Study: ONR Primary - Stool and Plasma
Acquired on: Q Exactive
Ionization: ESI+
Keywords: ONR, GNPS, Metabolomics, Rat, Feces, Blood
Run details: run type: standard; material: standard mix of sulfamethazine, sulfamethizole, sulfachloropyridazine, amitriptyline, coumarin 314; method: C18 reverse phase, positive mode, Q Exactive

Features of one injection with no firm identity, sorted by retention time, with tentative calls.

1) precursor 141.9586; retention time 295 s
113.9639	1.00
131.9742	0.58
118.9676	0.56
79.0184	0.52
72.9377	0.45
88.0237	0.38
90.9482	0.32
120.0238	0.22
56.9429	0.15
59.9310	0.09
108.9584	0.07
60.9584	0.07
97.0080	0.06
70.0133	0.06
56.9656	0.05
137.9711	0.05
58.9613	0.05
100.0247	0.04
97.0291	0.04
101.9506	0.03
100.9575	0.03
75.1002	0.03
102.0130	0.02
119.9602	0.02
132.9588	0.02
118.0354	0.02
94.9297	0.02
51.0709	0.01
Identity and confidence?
Reads as inorganic or metal-containing ion.

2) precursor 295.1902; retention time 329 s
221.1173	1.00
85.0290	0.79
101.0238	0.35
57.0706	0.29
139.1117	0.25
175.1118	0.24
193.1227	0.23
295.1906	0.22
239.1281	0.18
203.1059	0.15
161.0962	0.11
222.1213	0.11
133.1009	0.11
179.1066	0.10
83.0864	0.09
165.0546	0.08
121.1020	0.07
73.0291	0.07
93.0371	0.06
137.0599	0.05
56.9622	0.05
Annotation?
C17H27O4+; most likely C17H26O4 as [M+H]+. No structure assigned.
Peak assignments: 295.1906 precursor; 239.1281 C13H19O4+ loss of C4H8; 221.1173 C13H17O3+ loss of C4H10O; 193.1227 C12H17O2+; 179.1066 C11H15O2+; 175.1118 C12H15O+; 165.0546 C9H9O3+; 161.0962 C11H13O+; 139.1117 C9H15O+; 137.0599 C8H9O2+; 133.1009 C10H13+; 121.1020 C9H13+; 101.0238 C4H5O3+; 85.0290 C4H5O2+; 83.0864 C6H11+; 73.0291 C3H5O2+; 57.0706 C4H9+

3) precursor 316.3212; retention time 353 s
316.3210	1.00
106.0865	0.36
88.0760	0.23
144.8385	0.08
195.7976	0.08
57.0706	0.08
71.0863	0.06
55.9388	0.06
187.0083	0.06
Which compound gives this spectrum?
Tentative composition C19H42NO2+.
Peak assignments: 316.3210 precursor; 106.0865 C4H12NO2+; 88.0760 C4H10NO+; 71.0863 C5H11+; 57.0706 C4H9+
Possible structures (probability): 30% FA 19:0, CCCCCCCCCCCCCCCCCCC(=O)O as [M+NH4]+; 8% 2-[2-hydroxyethyl(pentadecyl)amino]ethanol, CCCCCCCCCCCCCCCN(CCO)CCO as [M+H]+; 8% Methyl stearate, CCCCCCCCCCCCCCCCCC(=O)OC as [M+NH4]+; 54% other

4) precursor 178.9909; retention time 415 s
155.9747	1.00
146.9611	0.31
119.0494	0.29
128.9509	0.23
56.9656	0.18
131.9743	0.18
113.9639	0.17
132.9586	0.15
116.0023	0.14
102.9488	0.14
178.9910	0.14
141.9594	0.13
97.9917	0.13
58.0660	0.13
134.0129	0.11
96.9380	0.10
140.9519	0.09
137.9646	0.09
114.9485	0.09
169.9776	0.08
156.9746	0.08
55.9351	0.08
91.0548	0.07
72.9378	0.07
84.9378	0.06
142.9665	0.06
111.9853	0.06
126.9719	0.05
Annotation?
Reads as inorganic or metal-containing ion.

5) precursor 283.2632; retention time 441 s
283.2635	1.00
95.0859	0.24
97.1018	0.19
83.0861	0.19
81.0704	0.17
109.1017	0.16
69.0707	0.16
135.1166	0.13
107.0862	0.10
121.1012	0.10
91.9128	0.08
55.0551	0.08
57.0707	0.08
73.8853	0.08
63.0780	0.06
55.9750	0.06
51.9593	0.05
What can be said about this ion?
C18H35O2+; most likely C18H34O2 as [M+H]+. No structure assigned.
Peak assignments: 283.2635 precursor; 135.1166 C10H15+; 121.1012 C9H13+; 109.1017 C8H13+; 107.0862 C8H11+; 97.1018 C7H13+; 95.0859 C7H11+; 83.0861 C6H11+; 81.0704 C6H9+; 69.0707 C5H9+; 57.0707 C4H9+; 55.0551 C4H7+

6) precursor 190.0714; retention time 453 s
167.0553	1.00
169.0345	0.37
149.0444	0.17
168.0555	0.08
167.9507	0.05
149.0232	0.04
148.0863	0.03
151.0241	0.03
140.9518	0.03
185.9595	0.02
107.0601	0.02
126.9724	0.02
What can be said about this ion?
Reads as siloxane background ion.

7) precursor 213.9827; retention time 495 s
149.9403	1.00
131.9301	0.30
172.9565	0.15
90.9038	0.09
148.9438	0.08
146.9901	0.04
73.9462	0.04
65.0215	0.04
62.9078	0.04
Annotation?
Reads as inorganic or metal-containing ion.
